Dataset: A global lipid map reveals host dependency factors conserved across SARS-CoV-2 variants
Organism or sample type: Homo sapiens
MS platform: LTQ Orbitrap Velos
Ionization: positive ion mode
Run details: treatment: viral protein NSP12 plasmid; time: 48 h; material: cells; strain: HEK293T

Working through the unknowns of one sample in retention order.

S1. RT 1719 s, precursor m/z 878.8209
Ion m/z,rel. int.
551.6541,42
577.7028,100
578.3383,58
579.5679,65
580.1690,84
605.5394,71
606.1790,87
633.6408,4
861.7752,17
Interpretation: Ion formula probably C55H108NO6+.

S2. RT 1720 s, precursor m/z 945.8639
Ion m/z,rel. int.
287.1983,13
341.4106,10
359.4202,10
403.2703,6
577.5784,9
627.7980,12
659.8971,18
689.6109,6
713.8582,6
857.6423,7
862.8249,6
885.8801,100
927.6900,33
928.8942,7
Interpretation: Ion formula probably C59H113N2O6+. This ion alone may not settle the call. Confidence 0.56.
Fragment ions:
- 287.1983 = C14H27N2O4+
- 689.6109 = C44H81O5+
- 862.8249 = C55H108NO5+

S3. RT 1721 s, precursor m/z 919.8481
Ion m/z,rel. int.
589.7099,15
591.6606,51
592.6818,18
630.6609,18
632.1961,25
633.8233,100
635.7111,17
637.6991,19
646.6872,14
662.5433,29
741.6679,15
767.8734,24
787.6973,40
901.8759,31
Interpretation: Ion formula probably C57H111N2O6+. This ion alone may not settle the call.

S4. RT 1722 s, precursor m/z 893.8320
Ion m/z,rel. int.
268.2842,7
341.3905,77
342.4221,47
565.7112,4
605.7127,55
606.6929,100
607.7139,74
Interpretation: Ion formula probably C55H109N2O6+. This ion alone may not settle the call. Confidence 0.63.
Fragment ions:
- 341.3905 = C22H49N2+
- 606.6929 = C42H88N+

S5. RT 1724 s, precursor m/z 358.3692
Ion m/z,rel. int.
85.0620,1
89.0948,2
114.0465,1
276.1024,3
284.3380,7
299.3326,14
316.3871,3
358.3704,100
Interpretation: Ion formula probably C22H48NO2+.

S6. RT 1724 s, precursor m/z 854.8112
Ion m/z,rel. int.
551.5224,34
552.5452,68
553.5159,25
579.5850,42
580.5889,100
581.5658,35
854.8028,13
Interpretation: Ion formula probably C53H106NO6+. The selected precursor is its M+2 isotope peak.

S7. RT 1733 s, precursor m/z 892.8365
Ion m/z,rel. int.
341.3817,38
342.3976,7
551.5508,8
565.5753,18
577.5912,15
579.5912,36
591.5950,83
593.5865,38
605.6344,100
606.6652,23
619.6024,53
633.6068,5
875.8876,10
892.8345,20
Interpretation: Ion formula probably C56H110NO6+. A better scan would help confirm this.

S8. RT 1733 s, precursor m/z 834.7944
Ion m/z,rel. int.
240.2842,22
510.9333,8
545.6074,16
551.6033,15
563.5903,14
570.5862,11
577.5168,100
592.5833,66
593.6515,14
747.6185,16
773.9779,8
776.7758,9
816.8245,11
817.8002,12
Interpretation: Ion formula probably C53H104NO5+.

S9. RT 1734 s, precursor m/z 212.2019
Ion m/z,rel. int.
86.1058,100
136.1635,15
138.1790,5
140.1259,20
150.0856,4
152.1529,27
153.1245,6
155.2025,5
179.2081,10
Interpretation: Composition C13H26NO+; not identified further. A better scan would help confirm this. Much of the strong signal is not assigned to this ion.

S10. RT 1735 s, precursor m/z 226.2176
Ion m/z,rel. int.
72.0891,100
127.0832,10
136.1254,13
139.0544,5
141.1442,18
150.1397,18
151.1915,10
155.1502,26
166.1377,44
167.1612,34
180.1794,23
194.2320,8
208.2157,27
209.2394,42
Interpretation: Ion formula probably C14H28NO+. A better scan would help confirm this. Much of the strong signal is not assigned to this ion.

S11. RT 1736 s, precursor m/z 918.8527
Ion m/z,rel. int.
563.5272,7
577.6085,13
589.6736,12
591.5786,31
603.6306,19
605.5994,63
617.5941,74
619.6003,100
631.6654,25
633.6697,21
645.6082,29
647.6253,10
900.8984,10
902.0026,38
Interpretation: Ion formula probably C58H112NO6+.

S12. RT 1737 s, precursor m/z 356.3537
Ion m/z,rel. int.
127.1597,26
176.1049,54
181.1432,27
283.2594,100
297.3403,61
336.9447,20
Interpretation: Ion formula probably C22H46NO2+. Much of the strong signal is not assigned to this ion.

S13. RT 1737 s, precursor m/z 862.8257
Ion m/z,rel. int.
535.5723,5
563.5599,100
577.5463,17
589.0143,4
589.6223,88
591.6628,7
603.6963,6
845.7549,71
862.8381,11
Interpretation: Ion formula probably C55H108NO5+. A better scan would help confirm this.

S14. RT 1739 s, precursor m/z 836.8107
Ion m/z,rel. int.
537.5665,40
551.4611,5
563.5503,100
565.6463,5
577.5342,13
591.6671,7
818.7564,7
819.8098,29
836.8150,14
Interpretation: Ion formula probably C53H106NO5+.

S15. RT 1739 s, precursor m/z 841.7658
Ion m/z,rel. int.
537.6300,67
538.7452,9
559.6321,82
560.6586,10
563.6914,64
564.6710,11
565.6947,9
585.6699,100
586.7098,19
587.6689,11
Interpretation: Ion formula probably C53H102NaO5+. This ion alone may not settle the call.
